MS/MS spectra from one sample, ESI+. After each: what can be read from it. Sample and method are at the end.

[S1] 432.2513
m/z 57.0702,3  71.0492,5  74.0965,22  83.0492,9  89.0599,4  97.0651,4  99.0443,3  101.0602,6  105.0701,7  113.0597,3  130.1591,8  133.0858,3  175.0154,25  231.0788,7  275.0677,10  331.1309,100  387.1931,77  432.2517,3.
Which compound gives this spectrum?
Precursor loses C2H7N to 387.1931. Small ions: 130.1591 C8H20N+, 105.0701 C8H9+, 101.0602 C5H9O2+, 83.0492 C5H7O+, 74.0965 C4H12N+. Ranked ion formulas (unconfirmed): C21H39NO6P+, score 0.36. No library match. Eluted at 405 s.

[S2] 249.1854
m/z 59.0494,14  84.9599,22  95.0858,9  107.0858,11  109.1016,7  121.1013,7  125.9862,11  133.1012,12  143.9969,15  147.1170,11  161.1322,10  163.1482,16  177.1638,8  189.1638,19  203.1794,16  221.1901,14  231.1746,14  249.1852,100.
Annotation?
Ion formula C16H25O2+; adduct and structure open. Eluted at 389 s.
Fragment ions: m/z 59.0494 C3H7O+; m/z 95.0858 C7H11+; m/z 107.0858 C8H11+; m/z 109.1016 C8H13+; m/z 121.1013 C9H13+; m/z 133.1012 C10H13+; m/z 147.1170 C11H15+; m/z 161.1322 C12H17+; m/z 163.1482 C12H19+; m/z 177.1638 C13H21+; m/z 189.1638 C14H21+; m/z 203.1794 C15H23+; m/z 221.1901 C15H25O+; m/z 231.1746 C16H23O+; m/z 249.1852 precursor

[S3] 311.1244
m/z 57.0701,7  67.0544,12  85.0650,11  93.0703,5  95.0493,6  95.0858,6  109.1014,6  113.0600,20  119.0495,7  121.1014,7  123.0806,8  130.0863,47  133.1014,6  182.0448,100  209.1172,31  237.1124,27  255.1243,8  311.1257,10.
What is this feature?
Likely formula C14H18N2O6 ([M+H]+, ion C14H19N2O6+). Eluted at 387 s.
Fragment ions: m/z 57.0701 C4H9+; m/z 67.0544 C5H7+; m/z 85.0650 C5H9O+; m/z 93.0703 C7H9+; m/z 95.0493 C6H7O+; m/z 95.0858 C7H11+; m/z 109.1014 C8H13+; m/z 113.0600 C6H9O2+; m/z 119.0495 C8H7O+; m/z 121.1014 C9H13+; m/z 123.0806 C8H11O+; m/z 130.0863 C6H12NO2+; m/z 133.1014 C10H13+; m/z 182.0448 C8H8NO4+; m/z 209.1172 C12H17O3+; m/z 237.1124 C13H17O4+; m/z 311.1257 precursor

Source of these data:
Species named by the depositors: Cyanobacteria
Instrument: Q Exactive
Preparation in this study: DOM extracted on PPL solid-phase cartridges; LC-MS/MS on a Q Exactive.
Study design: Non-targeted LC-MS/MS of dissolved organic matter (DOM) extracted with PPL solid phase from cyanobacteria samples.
Material: dissolved organic matter PPL extract
Extract: PPL solid phase extraction
Title: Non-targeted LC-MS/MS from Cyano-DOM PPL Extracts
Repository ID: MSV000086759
